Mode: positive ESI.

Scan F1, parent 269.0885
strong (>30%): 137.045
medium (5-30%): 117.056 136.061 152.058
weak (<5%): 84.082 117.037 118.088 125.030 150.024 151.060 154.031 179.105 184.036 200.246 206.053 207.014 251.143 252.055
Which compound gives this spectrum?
Precursor loses C5H8O4 to 137.045. Fragment formulas: 184.036 C6H6N3O4+, 136.061 C4H10NO4+, 117.056 C5H9O3+. Likely formula C10H12N4O5 ([M+H]+, ion C10H13N4O5+). Elutes at 30 s.
Candidates for C10H12N4O5 [M+H]+, with the chance of each: 10% Allopurinol riboside, OCC1OC(n2ncc3c(O)ncnc32)C(O)C1O | 6% Inosine, O=c1nc[nH]c2c1ncn2C1OC(CO)C(O)C1O | 84% other

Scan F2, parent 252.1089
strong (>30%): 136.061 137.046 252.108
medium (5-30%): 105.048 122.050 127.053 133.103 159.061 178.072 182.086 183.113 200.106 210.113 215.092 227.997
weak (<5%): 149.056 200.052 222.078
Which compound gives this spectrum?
Tentatively cordycepin, Nc1ncnc2c1ncn2C1OC(CO)CC1O or a related isomer (C10H13N5O3, [M+H]+). A better scan would help confirm this. Elutes at 31 s.
Candidates for C10H13N5O3 [M+H]+, with the chance of each: 9% cordycepin, Nc1ncnc2c1ncn2C1OC(CO)CC1O | 5% 5'-deoxyadenosine, CC1OC(n2cnc3c(N)ncnc32)C(O)C1O | 3% Oxetanocin A, Nc1ncnc2c1ncn2C1OC(CO)C1CO | 3% Nc1ncnc2c1ncn2C1OCC(CO)C1O | 3% 5-(6-aminopurin-9-yl)-4-(hydroxymethyl)oxolan-3-ol, Nc1ncnc2c1ncn2C1OCC(O)C1CO | 77% other

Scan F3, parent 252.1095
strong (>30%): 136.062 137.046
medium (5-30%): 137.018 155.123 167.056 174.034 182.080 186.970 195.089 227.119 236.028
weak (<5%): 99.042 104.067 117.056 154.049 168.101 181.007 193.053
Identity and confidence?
Main product ions: 167.056 C6H7N4O2+, 137.046 C5H5N4O+, 136.062 C5H6N5+. Tentatively cordycepin, Nc1ncnc2c1ncn2C1OC(CO)CC1O or a related isomer (C10H13N5O3, [M+H]+). Elutes at 32 s.
Candidates for C10H13N5O3 [M+H]+, with the chance of each: 10% cordycepin, Nc1ncnc2c1ncn2C1OC(CO)CC1O | 5% 5'-deoxyadenosine, CC1OC(n2cnc3c(N)ncnc32)C(O)C1O | 3% Oxetanocin A, Nc1ncnc2c1ncn2C1OC(CO)C1CO | 3% Nc1ncnc2c1ncn2C1OCC(CO)C1O | 3% 5-(6-aminopurin-9-yl)-4-(hydroxymethyl)oxolan-3-ol, Nc1ncnc2c1ncn2C1OCC(O)C1CO | 76% other

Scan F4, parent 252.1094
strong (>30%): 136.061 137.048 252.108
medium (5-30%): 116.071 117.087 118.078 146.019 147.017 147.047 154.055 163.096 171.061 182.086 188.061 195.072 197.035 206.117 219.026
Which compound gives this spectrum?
Fragment formulas: 136.061 C5H6N5+, 116.071 C5H10NO2+. Tentative composition C10H14N5O3+. Elutes at 33 s.
Candidates for C10H13N5O3 [M+H]+, with the chance of each: 13% cordycepin, Nc1ncnc2c1ncn2C1OC(CO)CC1O | 8% Oxetanocin A, Nc1ncnc2c1ncn2C1OC(CO)C1CO | 6% 5'-deoxyadenosine, CC1OC(n2cnc3c(N)ncnc32)C(O)C1O | 4% Nc1ncnc2c1ncn2C1OCC(CO)C1O | 69% other

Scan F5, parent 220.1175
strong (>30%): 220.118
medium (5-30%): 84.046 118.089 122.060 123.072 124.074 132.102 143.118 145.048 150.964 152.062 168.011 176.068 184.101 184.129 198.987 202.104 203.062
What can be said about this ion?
Tentative composition C9H18NO5+. Elutes at 33 s.

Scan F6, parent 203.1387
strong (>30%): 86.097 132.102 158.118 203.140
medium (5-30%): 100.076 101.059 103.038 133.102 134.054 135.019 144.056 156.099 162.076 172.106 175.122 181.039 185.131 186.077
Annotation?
Precursor loses CH3NO to 158.118. Peaks explained: 158.118 C8H16NO2+, 132.102 C6H14NO2+, 103.038 C4H7O3+, 86.097 C5H12N+. Likely formula C9H18N2O3 ([M+H]+, ion C9H19N2O3+). Elutes at 34 s.

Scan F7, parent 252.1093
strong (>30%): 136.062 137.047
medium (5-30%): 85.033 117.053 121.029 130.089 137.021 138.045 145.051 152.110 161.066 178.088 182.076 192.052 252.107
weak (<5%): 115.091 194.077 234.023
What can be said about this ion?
Fragments: 137.047 C5H5N4O+, 136.062 C5H6N5+. [M+H]+ of C10H13N5O3; best candidate, uncertain: Deoxyadenosine, Nc1ncnc2c1ncn2C1CC(O)C(CO)O1. Elutes at 35 s.
Candidates for C10H13N5O3 [M+H]+, with the chance of each: 51% Deoxyadenosine, Nc1ncnc2c1ncn2C1CC(O)C(CO)O1 | 10% cordycepin, Nc1ncnc2c1ncn2C1OC(CO)CC1O | 7% 5'-deoxyadenosine, CC1OC(n2cnc3c(N)ncnc32)C(O)C1O | 32% other

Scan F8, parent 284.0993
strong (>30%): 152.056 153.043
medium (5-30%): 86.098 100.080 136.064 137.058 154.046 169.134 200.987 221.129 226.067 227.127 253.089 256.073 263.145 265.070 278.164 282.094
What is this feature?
Precursor loses C5H8O4 to 152.056. Likely formula C10H13N5O5 ([M+H]+, ion C10H14N5O5+). Elutes at 36 s.
Candidates for C10H13N5O5 [M+H]+, with the chance of each: 17% Guanosine, Nc1nc2c(ncn2C2OC(CO)C(O)C2O)c(=O)[nH]1 | 5% Nc1nc2c(ncn2CC2OC(O)C(O)C2O)c(=O)[nH]1 | 78% other

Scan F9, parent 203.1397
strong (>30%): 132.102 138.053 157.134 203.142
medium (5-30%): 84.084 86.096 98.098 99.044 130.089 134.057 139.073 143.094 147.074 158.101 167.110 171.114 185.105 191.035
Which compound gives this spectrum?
Precursor loses CH4O to 171.114, CH2O2 to 157.134. Low-mass fragments fit 98.098 C6H12N+, 86.096 C5H12N+. Possible markers: 86.096 (leucine or isoleucine immonium). Formula: undetermined. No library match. Elutes at 36 s.

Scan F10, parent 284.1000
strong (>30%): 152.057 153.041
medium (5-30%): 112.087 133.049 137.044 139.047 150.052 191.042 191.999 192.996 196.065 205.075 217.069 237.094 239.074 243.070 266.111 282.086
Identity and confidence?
Precursor loses C5H8O4 to 152.057. Peaks explained: 191.042 C4H7N4O5+, 153.041 C5H5N4O2+, 152.057 C5H6N5O+, 150.052 C3H8N3O4+, 137.044 C4H9O5+, 112.087 C5H10N3+. Tentative composition C10H14N5O5+. Elutes at 37 s.
Candidates for C10H13N5O5 [M+H]+, with the chance of each: 21% Guanosine, Nc1nc2c(ncn2C2OC(CO)C(O)C2O)c(=O)[nH]1 | 4% OCC1OC(n2cnc3c(NO)ncnc32)C(O)C1O | 3% Nc1nc2c(ncn2CC2OC(O)C(O)C2O)c(=O)[nH]1 | 72% other

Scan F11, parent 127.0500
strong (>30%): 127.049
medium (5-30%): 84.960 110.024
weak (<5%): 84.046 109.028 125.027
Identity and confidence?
Precursor loses NH3 to 110.024. Tentative composition C5H7N2O2+. This spectrum alone may not be enough to confirm it. Elutes at 37 s.

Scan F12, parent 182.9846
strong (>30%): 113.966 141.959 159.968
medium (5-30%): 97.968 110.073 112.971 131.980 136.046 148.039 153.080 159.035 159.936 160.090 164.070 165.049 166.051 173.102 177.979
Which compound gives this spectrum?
Likely inorganic or metal-containing ion. A better scan would help confirm this. Elutes at 37 s.

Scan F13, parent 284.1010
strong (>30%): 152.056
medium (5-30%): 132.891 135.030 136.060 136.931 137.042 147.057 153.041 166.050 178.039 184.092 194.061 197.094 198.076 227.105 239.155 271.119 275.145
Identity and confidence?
Tentative composition C10H14N5O5+. Elutes at 38 s.
Candidates for C10H13N5O5 [M+H]+, with the chance of each: 10% Guanosine, Nc1nc2c(ncn2C2OC(CO)C(O)C2O)c(=O)[nH]1 | 3% Nc1c2ncn(C3OC(CO)C(O)C3O)c2nc[n+]1[O-] | 87% other

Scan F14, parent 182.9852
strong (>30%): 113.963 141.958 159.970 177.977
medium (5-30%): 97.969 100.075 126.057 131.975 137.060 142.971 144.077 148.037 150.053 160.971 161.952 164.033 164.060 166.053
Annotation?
Likely inorganic or metal-containing ion. Elutes at 40 s.

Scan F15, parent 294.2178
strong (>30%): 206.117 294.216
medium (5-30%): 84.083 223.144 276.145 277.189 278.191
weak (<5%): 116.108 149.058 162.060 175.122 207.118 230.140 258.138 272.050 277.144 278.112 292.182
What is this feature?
Assigned ions: 223.144 C12H19N2O2+, 206.117 C12H16NO2+, 116.108 C6H14NO+. Tentative composition C16H28N3O2+. Elutes at 41 s.

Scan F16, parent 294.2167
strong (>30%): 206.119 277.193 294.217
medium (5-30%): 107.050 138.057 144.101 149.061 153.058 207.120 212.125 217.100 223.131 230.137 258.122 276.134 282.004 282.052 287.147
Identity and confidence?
Likely formula C16H27N3O2 ([M+H]+, ion C16H28N3O2+). A better scan would help confirm this. Elutes at 42 s.

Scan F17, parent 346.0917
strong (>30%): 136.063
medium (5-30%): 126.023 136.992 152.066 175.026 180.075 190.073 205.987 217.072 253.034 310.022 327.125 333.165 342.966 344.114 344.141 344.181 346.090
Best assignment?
Likely formula C11H16N5O6P ([M+H]+, ion C11H17N5O6P+). A better scan would help confirm this. Elutes at 48 s.
Candidates for C11H16N5O6P [M+H]+, with the chance of each: 15% COC1CC(n2cnc3c(N)ncnc32)OC1COP(=O)(O)O | 12% COP(=O)(O)OCC1OC(n2cnc3c(N)ncnc32)CC1O | 73% other

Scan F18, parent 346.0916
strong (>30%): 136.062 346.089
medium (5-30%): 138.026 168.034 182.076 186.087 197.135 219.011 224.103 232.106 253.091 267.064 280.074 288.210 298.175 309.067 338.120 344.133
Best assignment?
Likely formula C11H16N5O6P ([M+H]+, ion C11H17N5O6P+). A better scan would help confirm this. Elutes at 49 s.
Candidates for C11H16N5O6P [M+H]+, with the chance of each: 15% COC1CC(n2cnc3c(N)ncnc32)OC1COP(=O)(O)O | 12% COP(=O)(O)OCC1OC(n2cnc3c(N)ncnc32)CC1O | 73% other

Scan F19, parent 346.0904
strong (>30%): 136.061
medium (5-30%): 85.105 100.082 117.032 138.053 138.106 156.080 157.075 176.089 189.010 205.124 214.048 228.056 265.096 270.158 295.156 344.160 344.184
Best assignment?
Tentative composition C11H17N5O6P+. A better scan would help confirm this. Elutes at 50 s.

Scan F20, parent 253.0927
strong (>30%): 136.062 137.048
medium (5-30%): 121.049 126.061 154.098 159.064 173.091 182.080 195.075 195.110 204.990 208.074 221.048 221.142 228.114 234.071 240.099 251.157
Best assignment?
Likely formula C10H12N4O4 ([M+H]+, ion C10H13N4O4+). A better scan would help confirm this. Elutes at 53 s.

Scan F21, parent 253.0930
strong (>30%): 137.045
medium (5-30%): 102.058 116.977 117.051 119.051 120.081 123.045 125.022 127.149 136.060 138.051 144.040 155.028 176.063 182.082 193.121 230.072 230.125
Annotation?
Fragments: 182.082 C9H12NO3+, 137.045 C5H5N4O+, 136.060 C4H10NO4+, 123.045 C7H7O2+, 120.081 C8H10N+, 119.051 C8H7O+. Likely formula C10H12N4O4 ([M+H]+, ion C10H13N4O4+). Elutes at 55 s.
Candidates for C10H12N4O4 [M+H]+, with the chance of each: 34% Deoxyinosine, O=c1[nH]cnc2c1ncn2C1CC(O)C(CO)O1 | 6% O=c1[nH]cnc2c1ncn2C1OC(CO)CC1O | 60% other

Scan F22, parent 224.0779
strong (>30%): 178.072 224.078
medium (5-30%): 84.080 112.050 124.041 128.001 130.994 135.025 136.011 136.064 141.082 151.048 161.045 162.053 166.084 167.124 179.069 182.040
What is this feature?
Precursor loses CH2O2 to 178.072. Assigned ions: 178.072 C7H8N5O+, 112.050 C4H6N3O+, 84.080 C5H10N+. Tentative composition C8H10N5O3+. Elutes at 61 s.
Candidates for C8H9N5O3 [M+H]+, with the chance of each: 20% 2-[(6-oxo-1,7-dihydropurin-2-yl)amino]propanoic acid, CC(Nc1nc2nc[nH]c2c(=O)[nH]1)C(=O)O | 16% 3-(6-aminopurin-9-yl)-2-hydroxypropanoic acid, Nc1ncnc2c1ncn2CC(O)C(=O)O | 64% other

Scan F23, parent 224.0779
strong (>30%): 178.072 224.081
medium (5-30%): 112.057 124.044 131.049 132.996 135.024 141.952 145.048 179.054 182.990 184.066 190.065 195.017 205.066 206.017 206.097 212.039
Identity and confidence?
Precursor loses CH2O2 to 178.072. Formula: undetermined. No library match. Elutes at 62 s.

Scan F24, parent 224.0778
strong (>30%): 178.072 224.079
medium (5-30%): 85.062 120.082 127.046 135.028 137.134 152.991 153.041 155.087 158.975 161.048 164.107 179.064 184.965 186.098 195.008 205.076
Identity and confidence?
Precursor loses CH2O2 to 178.072. Fragments: 178.072 C7H8N5O+, 153.041 C5H5N4O2+. Tentative composition C8H10N5O3+. Elutes at 63 s.
Candidates for C8H9N5O3 [M+H]+, with the chance of each: 29% 2-[(6-oxo-1,7-dihydropurin-2-yl)amino]propanoic acid, CC(Nc1nc2nc[nH]c2c(=O)[nH]1)C(=O)O | 71% other

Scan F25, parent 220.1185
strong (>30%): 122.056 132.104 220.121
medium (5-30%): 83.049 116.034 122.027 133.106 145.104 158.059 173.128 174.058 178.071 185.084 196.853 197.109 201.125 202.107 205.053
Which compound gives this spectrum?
Precursor loses H2O to 202.107. Low-mass fragments fit 116.034 C4H6NO3+. Formula: undetermined. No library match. Elutes at 64 s.

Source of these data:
Organism or sample type: Mus musculus
Acquired on: maXis
Treatment: poly I:C, Streptococcus
Material: cecum
Title: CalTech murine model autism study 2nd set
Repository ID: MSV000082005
